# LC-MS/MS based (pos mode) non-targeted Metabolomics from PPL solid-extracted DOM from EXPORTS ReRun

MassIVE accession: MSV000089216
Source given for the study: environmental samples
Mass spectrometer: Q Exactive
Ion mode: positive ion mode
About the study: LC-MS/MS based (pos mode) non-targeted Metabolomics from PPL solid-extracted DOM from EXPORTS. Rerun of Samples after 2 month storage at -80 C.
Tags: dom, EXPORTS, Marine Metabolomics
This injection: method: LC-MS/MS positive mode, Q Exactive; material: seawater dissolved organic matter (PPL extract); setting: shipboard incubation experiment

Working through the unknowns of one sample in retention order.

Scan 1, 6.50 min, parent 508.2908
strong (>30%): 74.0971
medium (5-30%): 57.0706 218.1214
Tentative composition C27H42NO8+. This scan alone may not settle the call.
Assigned peaks: 57.0706: C4H9+; 74.0971: C4H12N+

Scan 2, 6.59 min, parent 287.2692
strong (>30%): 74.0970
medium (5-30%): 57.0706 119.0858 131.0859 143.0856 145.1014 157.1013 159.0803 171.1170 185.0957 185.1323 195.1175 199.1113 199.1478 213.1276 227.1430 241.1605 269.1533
The ion is C16H35N2O2+. This scan alone may not settle the call.

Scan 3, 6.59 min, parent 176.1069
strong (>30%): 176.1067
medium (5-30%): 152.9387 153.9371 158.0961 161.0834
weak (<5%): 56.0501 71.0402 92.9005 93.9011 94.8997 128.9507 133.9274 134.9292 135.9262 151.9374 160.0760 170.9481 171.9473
Likely formula C11H13NO ([M+H]+, ion C11H14NO+).
Possible structures for C11H13NO [M+H]+ (probability): P-Dimethylaminocinnamaldehyde, CN(C)c1ccc(C=CC=O)cc1, p=24%; 2,4,7-trimethyl-1H-indol-6-ol, Cc1cc2c(C)cc(O)c(C)c2[nH]1, p=4%; not listed, p=72%
Assigned peaks: 158.0961: C11H12N+ loss of H2O; 161.0834: C10H11NO+•; 176.1067: C11H14NO+ (precursor)

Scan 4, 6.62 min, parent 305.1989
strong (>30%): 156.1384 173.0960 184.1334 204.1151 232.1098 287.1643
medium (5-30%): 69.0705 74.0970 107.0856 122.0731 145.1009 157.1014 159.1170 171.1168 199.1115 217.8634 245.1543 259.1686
By mass alone: 171.1168 C13H15+, 159.1170 C12H15+, 157.1014 C12H13+, 156.1384 C9H18NO+, 107.0856 C8H11+, 74.0970 C4H12N+, 69.0705 C5H9+.

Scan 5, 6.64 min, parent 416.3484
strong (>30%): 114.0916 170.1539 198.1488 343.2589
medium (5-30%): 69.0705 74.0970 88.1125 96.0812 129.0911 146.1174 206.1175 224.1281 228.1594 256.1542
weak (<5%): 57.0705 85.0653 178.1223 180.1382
By mass alone: 129.0911 C7H13O2+, 114.0916 C6H12NO+, 96.0812 C6H10N+, 88.1125 C5H14N+, 74.0970 C4H12N+, 69.0705 C5H9+.

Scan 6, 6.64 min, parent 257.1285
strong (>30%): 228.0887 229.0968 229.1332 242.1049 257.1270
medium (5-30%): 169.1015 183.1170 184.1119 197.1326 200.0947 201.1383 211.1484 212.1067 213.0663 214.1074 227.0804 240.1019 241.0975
Neutral losses: NH3 to 240.1019, CO to 229.1332, C2H4 to 229.0968, CH3NO to 212.1067. By mass alone: 169.1015 C13H13+.

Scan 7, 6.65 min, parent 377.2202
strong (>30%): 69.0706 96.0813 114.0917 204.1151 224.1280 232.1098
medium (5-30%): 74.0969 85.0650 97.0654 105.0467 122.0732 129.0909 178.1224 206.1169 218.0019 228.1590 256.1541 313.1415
By mass alone: 114.0917 C6H12NO+, 97.0654 C6H9O+, 96.0813 C6H10N+, 85.0650 C5H9O+, 74.0969 C4H12N+.

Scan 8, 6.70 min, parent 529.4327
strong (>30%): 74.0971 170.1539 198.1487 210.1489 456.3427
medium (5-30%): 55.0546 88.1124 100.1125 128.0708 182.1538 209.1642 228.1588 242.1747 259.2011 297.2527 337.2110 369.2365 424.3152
By mass alone: 128.0708 C6H10NO2+, 100.1125 C6H14N+, 88.1124 C5H14N+, 74.0971 C4H12N+, 55.0546 C4H7+.

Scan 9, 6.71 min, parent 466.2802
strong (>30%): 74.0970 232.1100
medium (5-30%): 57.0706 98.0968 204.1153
By mass alone: 98.0968 C6H12N+, 74.0970 C4H12N+.

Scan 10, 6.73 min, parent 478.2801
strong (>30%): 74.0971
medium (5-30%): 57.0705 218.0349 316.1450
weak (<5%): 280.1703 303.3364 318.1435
By mass alone: 74.0971 C4H12N+, 57.0705 C4H9+.

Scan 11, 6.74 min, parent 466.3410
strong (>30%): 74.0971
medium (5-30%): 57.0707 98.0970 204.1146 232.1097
By mass alone: 98.0970 C6H12N+, 74.0971 C4H12N+.

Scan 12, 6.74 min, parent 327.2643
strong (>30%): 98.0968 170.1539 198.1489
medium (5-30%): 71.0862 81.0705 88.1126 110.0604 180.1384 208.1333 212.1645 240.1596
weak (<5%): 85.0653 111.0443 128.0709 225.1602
Likely formula C18H34N2O3 ([M+H]+, ion C18H35N2O3+).
Assigned peaks: 71.0862: C5H11+; 81.0705: C6H9+; 85.0653: C5H9O+; 88.1126: C5H14N+; 98.0968: C6H12N+; 110.0604: C6H8NO+; 111.0443: C6H7O2+; 128.0709: C6H10NO2+; 170.1539: C10H20NO+; 180.1384: C11H18NO+; 198.1489: C11H20NO2+; 212.1645: C12H22NO2+; 240.1596: C13H22NO3+ loss of C5H13N

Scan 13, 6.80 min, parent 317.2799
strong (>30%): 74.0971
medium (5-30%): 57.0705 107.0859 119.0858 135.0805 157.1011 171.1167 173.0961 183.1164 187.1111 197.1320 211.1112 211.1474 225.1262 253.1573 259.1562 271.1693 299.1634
Ranked ion formulas (unconfirmed): C17H37N2O3+ 0.40. By mass alone: 107.0859 C8H11+, 74.0971 C4H12N+, 57.0705 C4H9+.

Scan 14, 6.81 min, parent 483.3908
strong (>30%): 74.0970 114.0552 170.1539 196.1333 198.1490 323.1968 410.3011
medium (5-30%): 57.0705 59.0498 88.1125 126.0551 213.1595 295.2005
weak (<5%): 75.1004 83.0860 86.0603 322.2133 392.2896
By mass alone: 126.0551 C6H8NO2+, 114.0552 C5H8NO2+, 88.1125 C5H14N+, 74.0970 C4H12N+, 57.0705 C4H9+.

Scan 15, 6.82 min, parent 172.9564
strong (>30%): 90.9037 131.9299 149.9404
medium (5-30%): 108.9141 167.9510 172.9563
Likely inorganic or metal-containing ion.

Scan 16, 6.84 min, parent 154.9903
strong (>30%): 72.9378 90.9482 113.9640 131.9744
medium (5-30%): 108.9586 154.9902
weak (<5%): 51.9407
Likely inorganic or metal-containing ion.

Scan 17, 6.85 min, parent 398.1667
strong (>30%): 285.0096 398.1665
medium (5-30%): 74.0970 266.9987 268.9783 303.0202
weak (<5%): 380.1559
Likely siloxane background ion.

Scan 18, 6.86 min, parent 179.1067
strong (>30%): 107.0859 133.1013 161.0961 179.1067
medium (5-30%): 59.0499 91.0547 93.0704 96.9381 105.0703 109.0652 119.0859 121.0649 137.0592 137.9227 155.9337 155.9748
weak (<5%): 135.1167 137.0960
Likely formula C11H14O2 ([M+H]+, ion C11H15O2+).
Assigned peaks: 59.0499: C3H7O+; 91.0547: C7H7+ loss of C4H8O2; 93.0704: C7H9+ loss of C4H6O2; 105.0703: C8H9+ loss of C3H6O2; 107.0859: C8H11+ loss of C3H4O2; 109.0652: C7H9O+ loss of C4H6O; 119.0859: C9H11+ loss of C2H4O2; 121.0649: C8H9O+ loss of C3H6O; 133.1013: C10H13+ loss of CH2O2; 135.1167: C10H15+ loss of CO2; 137.0592: C8H9O2+ loss of C3H6; 137.0960: C9H13O+ loss of C2H2O; 161.0961: C11H13O+ loss of H2O; 179.1067: C11H15O2+ (precursor)

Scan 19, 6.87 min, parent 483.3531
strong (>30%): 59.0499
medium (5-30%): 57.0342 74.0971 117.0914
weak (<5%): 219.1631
Likely PPG (8), CC(O)COC(C)COC(C)COC(C)COC(C)COC(C)COC(C)COC(C)CO or a close isomer (C24H50O9, [M+H]+).
Possible structures for C24H50O9 [M+H]+ (probability): PPG (8), CC(O)COC(C)COC(C)COC(C)COC(C)COC(C)COC(C)COC(C)CO, p=43%; CC(O)COC(C)COC(C)COC(C)COCC(C)OCC(C)OCC(C)OCC(C)O, p=6%; not listed, p=51%
Assigned peaks: 57.0342: C3H5O+; 59.0499: C3H7O+; 117.0914: C6H13O2+

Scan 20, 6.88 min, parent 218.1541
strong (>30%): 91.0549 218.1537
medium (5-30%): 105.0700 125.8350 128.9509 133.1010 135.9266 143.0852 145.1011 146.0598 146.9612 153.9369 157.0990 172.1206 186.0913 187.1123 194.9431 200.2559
Tentative composition C14H20NO+. This spectrum alone may not be enough to confirm it.

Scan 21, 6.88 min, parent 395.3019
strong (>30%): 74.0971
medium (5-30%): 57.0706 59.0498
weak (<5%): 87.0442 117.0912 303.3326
Ranked ion formulas (unconfirmed): C21H39N4O3+ 0.11. By mass alone: 74.0971 C4H12N+.

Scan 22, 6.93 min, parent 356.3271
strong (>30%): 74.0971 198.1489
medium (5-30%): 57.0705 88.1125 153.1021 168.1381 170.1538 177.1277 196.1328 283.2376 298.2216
Ranked ion formulas (unconfirmed): C20H42N3O2+ 0.41. By mass alone: 88.1125 C5H14N+, 74.0971 C4H12N+, 57.0705 C4H9+.

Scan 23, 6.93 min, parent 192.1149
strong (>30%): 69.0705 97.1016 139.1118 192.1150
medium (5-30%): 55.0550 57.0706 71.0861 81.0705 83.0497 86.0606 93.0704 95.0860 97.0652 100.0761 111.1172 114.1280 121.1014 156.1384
Tentative composition C9H19ClNO+. This spectrum alone may not be enough to confirm it.
Possible structures for C9H18ClNO [M+H]+ (probability): N-(4-chlorobutyl)pentanamide, CCCCC(=O)NCCCCCl, p=31%; N-(4-chlorobutyl)-3-methylbutanamide, CC(C)CC(=O)NCCCCCl, p=13%; not listed, p=56%
Assigned peaks: 55.0550: C4H7+; 57.0706: C4H9+; 69.0705: C5H9+; 71.0861: C5H11+; 81.0705: C6H9+; 83.0497: C5H7O+; 86.0606: C4H8NO+; 93.0704: C7H9+ loss of C2H10ClNO; 95.0860: C7H11+ loss of C2H8ClNO; 97.0652: C6H9O+ loss of C3H10ClN; 97.1016: C7H13+ loss of C2H6ClNO; 100.0761: C5H10NO+ loss of C4H9Cl; 111.1172: C8H15+ loss of CH4ClNO; 114.1280: C7H16N+ loss of C2H3ClO; 156.1384: C9H18NO+ loss of HCl; 192.1150: C9H19ClNO+ (precursor)

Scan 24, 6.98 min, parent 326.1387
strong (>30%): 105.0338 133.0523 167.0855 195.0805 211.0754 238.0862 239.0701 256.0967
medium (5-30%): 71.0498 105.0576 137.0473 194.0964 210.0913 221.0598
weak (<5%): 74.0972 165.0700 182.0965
Likely formula C19H19NO4 ([M+H]+, ion C19H20NO4+).
Assigned peaks: 71.0498: C4H7O+; 105.0338: C7H5O+; 105.0576: C7H7N+•; 133.0523: C8H7NO+•; 137.0473: C7H7NO2+•; 167.0855: C13H11+; 194.0964: C14H12N+; 195.0805: C14H11O+; 210.0913: C14H12NO+; 211.0754: C14H11O2+; 221.0598: C15H9O2+; 238.0862: C15H12NO2+ loss of C4H8O2; 239.0701: C15H11O3+ loss of C4H9NO; 256.0967: C15H14NO3+ loss of C4H6O

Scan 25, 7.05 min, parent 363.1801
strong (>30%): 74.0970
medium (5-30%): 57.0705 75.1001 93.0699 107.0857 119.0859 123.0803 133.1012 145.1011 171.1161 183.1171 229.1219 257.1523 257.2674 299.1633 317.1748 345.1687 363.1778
Likely formula C20H26O6 ([M+H]+, ion C20H27O6+). Much of the strong signal is not assigned to this ion.
